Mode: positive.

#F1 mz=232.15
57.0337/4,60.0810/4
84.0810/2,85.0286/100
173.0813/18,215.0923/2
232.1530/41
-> No formula scored well. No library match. It comes off at 311 s.

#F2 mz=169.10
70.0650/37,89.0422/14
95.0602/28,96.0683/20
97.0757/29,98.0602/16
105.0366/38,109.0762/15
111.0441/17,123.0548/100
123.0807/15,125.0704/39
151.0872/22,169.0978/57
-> No formula scored well. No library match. It comes off at 311 s.

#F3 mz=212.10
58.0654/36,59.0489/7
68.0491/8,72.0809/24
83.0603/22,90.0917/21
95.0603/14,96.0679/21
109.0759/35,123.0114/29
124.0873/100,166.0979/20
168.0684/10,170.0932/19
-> By mass alone: 90.0917 C4H12NO+, 83.0603 C4H7N2+, 72.0809 C4H10N+, 68.0491 C4H6N+, 59.0489 C3H7O+, 58.0654 C3H8N+. No formula scored well. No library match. It comes off at 312 s.

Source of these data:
Organism: Homo sapiens
Instrument: Q Exactive
Preparation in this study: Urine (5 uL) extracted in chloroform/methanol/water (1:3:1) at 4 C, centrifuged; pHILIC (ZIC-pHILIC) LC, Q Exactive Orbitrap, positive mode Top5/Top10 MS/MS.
Clinical group: resistant hypertension patients
Material: urine
Method: pHILIC, Q Exactive, positive mode MS/MS
Smoking: Smoker
Extract: chloroform/methanol/water (1:3:1)
Title: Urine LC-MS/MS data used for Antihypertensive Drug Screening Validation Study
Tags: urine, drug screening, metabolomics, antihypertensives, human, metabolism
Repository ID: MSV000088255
